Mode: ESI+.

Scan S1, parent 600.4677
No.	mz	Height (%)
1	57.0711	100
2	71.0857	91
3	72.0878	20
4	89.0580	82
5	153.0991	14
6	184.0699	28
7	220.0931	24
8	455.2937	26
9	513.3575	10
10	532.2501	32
Ion formula C30H66NO10+; adduct and structure open. tR 3.3 min.

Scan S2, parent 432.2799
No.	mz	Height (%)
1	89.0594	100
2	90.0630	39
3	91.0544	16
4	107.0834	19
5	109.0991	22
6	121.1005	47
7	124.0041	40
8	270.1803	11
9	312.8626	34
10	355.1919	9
Ion formula C18H42NO10+; adduct and structure open. A better scan would help confirm this. tR 3.2 min.

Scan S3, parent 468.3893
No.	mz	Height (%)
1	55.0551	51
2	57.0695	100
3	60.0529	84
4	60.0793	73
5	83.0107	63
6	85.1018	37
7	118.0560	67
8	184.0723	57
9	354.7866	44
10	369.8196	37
Fragments with one fitting formula: 85.1018 C6H13+, 57.0695 C4H9+. tR 3.3 min.

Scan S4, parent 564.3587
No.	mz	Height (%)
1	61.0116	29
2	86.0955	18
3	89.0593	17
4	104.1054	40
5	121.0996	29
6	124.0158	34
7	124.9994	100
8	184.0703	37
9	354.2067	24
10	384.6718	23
Fragments with one fitting formula: 89.0593 C4H9O2+, 86.0955 C5H12N+. Possible markers: 89.0593 (polyethylene glycol unit), 86.0955 (leucine or isoleucine immonium). tR 3.3 min.

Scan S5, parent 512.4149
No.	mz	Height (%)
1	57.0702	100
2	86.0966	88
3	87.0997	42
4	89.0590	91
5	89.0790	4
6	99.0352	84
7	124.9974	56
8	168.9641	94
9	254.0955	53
Ion formula probably C26H58NO8+. tR 3.3 min.

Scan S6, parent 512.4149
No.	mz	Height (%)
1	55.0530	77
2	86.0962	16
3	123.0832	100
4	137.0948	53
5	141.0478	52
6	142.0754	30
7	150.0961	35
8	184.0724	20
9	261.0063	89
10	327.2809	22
Ion formula probably C26H58NO8+. A better scan would help confirm this. tR 3.2 min.

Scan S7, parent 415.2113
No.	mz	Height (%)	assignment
1	53.0383	19	C4H5+
2	55.0561	19
3	57.0711	14
4	85.1005	18	C6H13+
5	99.0427	15
6	105.0706	16	C8H9+
7	107.0845	11	C8H11+
8	119.0858	100	C9H11+
9	149.0947	14
10	393.2621	11
Ion formula probably C24H31O6+. (p = 0.86). tR 3.3 min.

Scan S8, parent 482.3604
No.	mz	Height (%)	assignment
1	57.0714	20
2	60.0811	60	C3H10N+
3	61.0853	19
4	86.0968	100	C5H12N+
5	104.1061	70	C5H14NO+
6	166.0596	35
7	184.0718	19
8	205.8174	17
9	251.8108	38
10	354.1464	18
Probably LPC O-16:0, C24H52NO6P, as [M+H]+. A better scan would help confirm this. (p = 0.78). tR 3.2 min.

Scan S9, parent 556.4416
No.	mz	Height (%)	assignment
1	57.0702	100	C4H9+
2	58.0732	47
3	60.0801	96
4	69.0340	92	C4H5O+
5	69.0650	2
6	71.0842	67
7	86.0966	38
8	89.0596	80	C4H9O2+
9	102.0925	95
10	125.0007	49
Ion formula probably C28H62NO9+. (p = 0.71). tR 3.3 min.

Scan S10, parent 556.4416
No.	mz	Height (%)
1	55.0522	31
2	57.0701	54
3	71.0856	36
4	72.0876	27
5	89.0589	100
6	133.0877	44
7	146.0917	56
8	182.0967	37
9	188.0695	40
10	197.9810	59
Ion formula C28H62NO9+; adduct and structure open. tR 3.3 min.

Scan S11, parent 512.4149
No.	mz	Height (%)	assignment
1	55.0181	26	C3H3O+
2	57.0706	13	C4H9+
3	87.1027	13
4	89.0598	100	C4H9O2+
5	93.0684	11
6	99.0791	25
7	107.0864	12	C8H11+
8	109.0993	13
9	187.0916	20
10	324.0904	15
Likely formula C26H54O8 ([M+NH4]+, ion C26H58NO8+). (p = 0.74). tR 3.2 min.
Candidates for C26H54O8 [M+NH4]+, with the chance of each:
- Dodecylheptaglycol, CCCCCCCCCCCCOCCOCCOCCOCCOCCOCCOCCO: 0.30
- CCCCCCCCOCCOCCOCCOCCOCCOCCOCCOCCCC: 0.04
- CCCCCCOCCOCCOCCOCCOCCOCCOCCOCCCCCC: 0.03
- other: 0.63

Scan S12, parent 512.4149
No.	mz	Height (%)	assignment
1	57.0700	100	C4H9+
2	60.0439	10
3	69.0693	71	C5H9+
4	71.0846	22	C5H11+
5	85.1002	11	C6H13+
6	89.0599	83	C4H9O2+
7	124.9982	29
8	184.0743	17
9	250.0976	22
10	422.7297	30
Likely formula C26H54O8 ([M+NH4]+, ion C26H58NO8+). (p = 0.74). tR 3.2 min.
Candidates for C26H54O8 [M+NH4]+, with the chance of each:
- Dodecylheptaglycol, CCCCCCCCCCCCOCCOCCOCCOCCOCCOCCOCCO: 0.46
- other: 0.54

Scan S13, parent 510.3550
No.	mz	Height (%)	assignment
1	57.0698	100	C4H9+
2	59.0516	19
3	60.0797	35
4	69.0685	41
5	71.0847	18	C5H11+
6	85.1006	47	C6H13+
7	86.0969	13	C5H12N+
8	105.1093	12
9	140.9205	13
10	262.1767	12
Ion formula probably C25H53NO7P+. (p = 0.59). tR 3.3 min.

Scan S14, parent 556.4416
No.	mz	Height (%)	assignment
1	55.0523	3
2	57.0701	20	C4H9+
3	71.0853	45	C5H11+
4	83.0834	6
5	89.0595	100	C4H9O2+
6	111.1159	3
7	146.9792	12
8	184.0707	12
9	298.8810	3
10	423.1447	16
Likely Octaethylene glycol monododecyl ether, CCCCCCCCCCCCOCCOCCOCCOCCOCCOCCOCCOCCO or a close isomer (C28H58O9, [M+NH4]+). (p = 0.71). tR 3.3 min.
Candidates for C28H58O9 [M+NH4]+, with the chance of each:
- Octaethylene glycol monododecyl ether, CCCCCCCCCCCCOCCOCCOCCOCCOCCOCCOCCOCCO: 0.71
- other: 0.29

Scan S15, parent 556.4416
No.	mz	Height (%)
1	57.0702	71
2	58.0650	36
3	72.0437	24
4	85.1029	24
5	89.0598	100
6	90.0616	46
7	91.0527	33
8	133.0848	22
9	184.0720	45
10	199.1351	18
Fragments with one fitting formula: 89.0598 C4H9O2+, 72.0437 C3H6NO+, 58.0650 C3H8N+, 57.0702 C4H9+. Possible markers: 89.0598 (polyethylene glycol unit). tR 3.3 min.

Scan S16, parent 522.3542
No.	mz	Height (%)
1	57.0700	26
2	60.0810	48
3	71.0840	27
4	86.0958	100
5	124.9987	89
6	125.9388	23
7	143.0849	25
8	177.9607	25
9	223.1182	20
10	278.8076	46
Ion formula probably C26H53NO7P+. tR 3.2 min.

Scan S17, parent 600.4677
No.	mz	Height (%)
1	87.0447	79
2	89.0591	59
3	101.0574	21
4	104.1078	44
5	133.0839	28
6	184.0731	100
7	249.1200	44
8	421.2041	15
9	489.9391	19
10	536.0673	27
Fragments with one fitting formula: 104.1078 C5H14NO+, 89.0591 C4H9O2+, 87.0447 C4H7O2+. Possible markers: 104.1078 (choline), 89.0591 (polyethylene glycol unit). tR 3.2 min.

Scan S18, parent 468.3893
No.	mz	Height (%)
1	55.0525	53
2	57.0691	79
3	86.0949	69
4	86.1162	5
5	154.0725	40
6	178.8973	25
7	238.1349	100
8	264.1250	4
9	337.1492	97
Ion formula probably C24H54NO7+. A better scan would help confirm this. Some main peaks are unassigned, so the spectrum may be mixed. tR 3.3 min.

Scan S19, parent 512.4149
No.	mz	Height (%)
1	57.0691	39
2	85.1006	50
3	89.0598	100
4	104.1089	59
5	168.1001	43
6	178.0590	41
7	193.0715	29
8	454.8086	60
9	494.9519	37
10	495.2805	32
Ion formula C26H58NO8+; adduct and structure open. A better scan would help confirm this. Some main peaks are unassigned, so the spectrum may be mixed. tR 3.3 min.

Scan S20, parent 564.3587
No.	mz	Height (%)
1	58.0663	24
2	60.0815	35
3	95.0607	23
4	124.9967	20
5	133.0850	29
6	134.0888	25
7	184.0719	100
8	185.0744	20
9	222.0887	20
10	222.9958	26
Fragments with one fitting formula: 95.0607 C5H7N2+, 60.0815 C3H10N+. tR 3.3 min.

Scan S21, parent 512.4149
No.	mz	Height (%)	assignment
1	57.0697	39	C4H9+
2	69.0690	14	C5H9+
3	71.0864	55	C5H11+
4	85.0982	20
5	89.0598	100	C4H9O2+
6	104.1057	18
7	111.1170	25	C8H15+
8	119.0828	12
9	184.0719	16	C9H12O4+•
10	388.9958	10
Likely formula C26H54O8 ([M+NH4]+, ion C26H58NO8+). A better scan would help confirm this. (p = 0.75). tR 3.3 min.
Candidates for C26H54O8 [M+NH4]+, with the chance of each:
- Dodecylheptaglycol, CCCCCCCCCCCCOCCOCCOCCOCCOCCOCCOCCO: 0.31
- CCCCCCCOCCOCCOCCOCCOCCOCCOCCOCCCCC: 0.03
- other: 0.66

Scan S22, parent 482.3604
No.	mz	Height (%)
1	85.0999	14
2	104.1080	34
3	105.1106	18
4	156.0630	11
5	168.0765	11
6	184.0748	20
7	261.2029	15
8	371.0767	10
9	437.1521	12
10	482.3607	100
Ion formula C24H53NO6P+; adduct and structure open. A better scan would help confirm this. tR 3.2 min.

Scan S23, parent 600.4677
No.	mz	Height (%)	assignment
1	71.0844	27
2	89.0600	100	C4H9O2+
3	99.1171	20	C7H15+
4	133.0846	42
5	221.1416	17	C13H19NO2+•
6	523.6395	31
7	570.3836	10
8	583.4443	19	C30H63O10+ loss of NH3
9	584.4410	18
10	594.2468	14
Likely Polidocanol, CCCCCCCCCCCCOCCOCCOCCOCCOCCOCCOCCOCCOCCO or a close isomer (C30H62O10, [M+NH4]+). Class: Organooxygen compounds. (p = 0.87). tR 3.2 min.
Candidates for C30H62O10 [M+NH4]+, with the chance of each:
- Polidocanol, CCCCCCCCCCCCOCCOCCOCCOCCOCCOCCOCCOCCOCCO: 0.87
- other: 0.13

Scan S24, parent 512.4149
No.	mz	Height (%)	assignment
1	71.0843	31
2	85.1004	34	C6H13+
3	87.0419	27
4	89.0599	100	C4H9O2+
5	90.0640	24
6	133.0853	58	C6H13O3+
7	169.1907	14
8	195.1195	13
9	257.2473	34	C16H33O2+
10	301.2746	20
[M+NH4]+ of C26H54O8; a weak lead is Dodecylheptaglycol, CCCCCCCCCCCCOCCOCCOCCOCCOCCOCCOCCO or something close to it. Class: Organooxygen compounds. (p = 0.60). tR 3.2 min.
Candidates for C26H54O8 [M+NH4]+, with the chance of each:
- Dodecylheptaglycol, CCCCCCCCCCCCOCCOCCOCCOCCOCCOCCOCCO: 0.60
- other: 0.40

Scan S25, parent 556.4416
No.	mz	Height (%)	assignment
1	60.0439	40
2	71.0850	100	C5H11+
3	72.0765	6
4	86.0949	19
5	87.0431	43	C4H7O2+
6	135.0804	4
7	141.0446	5
8	146.9819	45
9	167.1269	12
10	184.0113	33
Ion formula probably C28H62NO9+. (p = 0.71). tR 3.3 min.

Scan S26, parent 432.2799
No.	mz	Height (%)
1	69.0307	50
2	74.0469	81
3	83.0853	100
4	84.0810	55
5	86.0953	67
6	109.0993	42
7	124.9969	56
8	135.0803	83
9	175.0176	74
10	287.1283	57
Ion formula probably C18H42NO10+. A better scan would help confirm this. tR 3.3 min.

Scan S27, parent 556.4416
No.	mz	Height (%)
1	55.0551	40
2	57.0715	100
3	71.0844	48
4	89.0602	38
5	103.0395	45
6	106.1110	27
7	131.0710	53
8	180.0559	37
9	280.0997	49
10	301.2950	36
Ion formula C28H62NO9+; adduct and structure open. tR 3.3 min.

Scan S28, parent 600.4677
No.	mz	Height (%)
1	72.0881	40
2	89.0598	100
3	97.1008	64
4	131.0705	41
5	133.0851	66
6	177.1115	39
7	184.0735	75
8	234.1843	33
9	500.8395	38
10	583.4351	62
Fragments with one fitting formula: 131.0705 C6H11O3+, 97.1008 C7H13+, 89.0598 C4H9O2+. Possible markers: 89.0598 (polyethylene glycol unit). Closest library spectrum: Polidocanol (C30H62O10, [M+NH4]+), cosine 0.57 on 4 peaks; too weak to name it. tR 3.3 min.

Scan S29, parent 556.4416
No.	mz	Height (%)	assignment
1	89.0591	100	C4H9O2+
2	131.0681	19
3	133.0867	68	C6H13O3+
4	177.1103	40
5	184.0728	19	C9H12O4+•
6	265.1647	35	C12H25O6+
7	301.2715	22
8	371.2245	29
9	372.2319	20
10	485.2133	32
Likely Octaethylene glycol monododecyl ether, CCCCCCCCCCCCOCCOCCOCCOCCOCCOCCOCCOCCO or a close isomer (C28H58O9, [M+NH4]+). (p = 0.74). tR 3.3 min.
Candidates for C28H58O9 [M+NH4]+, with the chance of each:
- Octaethylene glycol monododecyl ether, CCCCCCCCCCCCOCCOCCOCCOCCOCCOCCOCCOCCO: 0.74
- other: 0.26

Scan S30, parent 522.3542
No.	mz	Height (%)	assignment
1	60.0793	16
2	71.0724	25
3	86.0973	100	C5H12N+
4	87.0982	19
5	104.1076	36	C5H14NO+
6	124.9988	34	C2H6O4P+
7	137.1023	19
8	154.0681	19
9	279.8033	14
10	348.7654	17
Ion formula C26H53NO7P+; adduct and structure open. Class: Glycerophospholipids. A better scan would help confirm this. (p = 0.96). tR 3.2 min.

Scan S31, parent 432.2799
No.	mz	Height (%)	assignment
1	57.0688	24
2	73.0637	26
3	89.0591	32	C4H9O2+ (piece *CCOCCO)
4	90.0624	22
5	133.0855	100	C6H13O3+ (piece *CCOCCOCCO)
6	177.1106	18
7	184.0746	10	C12H10NO+
8	393.1731	5
9	415.2556	23	C18H39O10+ loss of NH3
10	432.2785	3	precursor
Likely Nonaethylene glycol, OCCOCCOCCOCCOCCOCCOCCOCCOCCO (C18H38O10, [M+NH4]+). Class: Organooxygen compounds. (p = 0.82). tR 3.2 min.
Candidates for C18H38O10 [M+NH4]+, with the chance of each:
- Nonaethylene glycol, OCCOCCOCCOCCOCCOCCOCCOCCOCCO: 0.82
- other: 0.18

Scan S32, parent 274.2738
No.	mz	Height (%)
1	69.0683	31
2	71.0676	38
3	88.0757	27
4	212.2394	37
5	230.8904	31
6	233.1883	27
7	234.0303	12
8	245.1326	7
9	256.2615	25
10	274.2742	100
Ion formula probably C16H36NO2+. Some main peaks are unassigned, so the spectrum may be mixed. tR 3.2 min.

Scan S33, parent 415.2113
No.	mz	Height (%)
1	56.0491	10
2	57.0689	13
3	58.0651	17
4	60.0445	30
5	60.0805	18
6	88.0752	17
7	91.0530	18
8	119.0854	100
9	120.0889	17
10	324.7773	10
Ion formula probably C24H31O6+. tR 3.2 min.

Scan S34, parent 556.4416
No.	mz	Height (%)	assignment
1	87.0436	50	C4H7O2+
2	88.0467	55
3	89.0589	47	C4H9O2+
4	117.0916	100	C6H13O2+
5	133.0844	89
6	177.1113	44	C8H17O4+
7	257.2262	64	C19H29+
8	268.9933	35
9	283.1734	74	C12H27O7+
10	556.4382	37	precursor
Likely Octaethylene glycol monododecyl ether, CCCCCCCCCCCCOCCOCCOCCOCCOCCOCCOCCOCCO or a close isomer (C28H58O9, [M+NH4]+). Class: Organooxygen compounds. (p = 0.74). tR 3.2 min.
Candidates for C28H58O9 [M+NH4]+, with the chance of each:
- Octaethylene glycol monododecyl ether, CCCCCCCCCCCCOCCOCCOCCOCCOCCOCCOCCOCCO: 0.74
- CCCCCCOCCOCCOCCOCCOCCOCCOCCOCCOCCCCCC: 0.04
- CCCCCCCCCCCCC(O)COCCOCCOCCOCCOCCOCCOCCO: 0.03
- other: 0.19

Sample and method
Source: Tunicata
MS platform: 6545 Q-TOF LC/MS
Preparation in this study: Tunicate extracts, some SPE fractions, analysed on an Agilent 6545 Q-TOF LC/MS.
Material: tunicate
Method: Agilent 6545 Q-TOF LC/MS
Dataset: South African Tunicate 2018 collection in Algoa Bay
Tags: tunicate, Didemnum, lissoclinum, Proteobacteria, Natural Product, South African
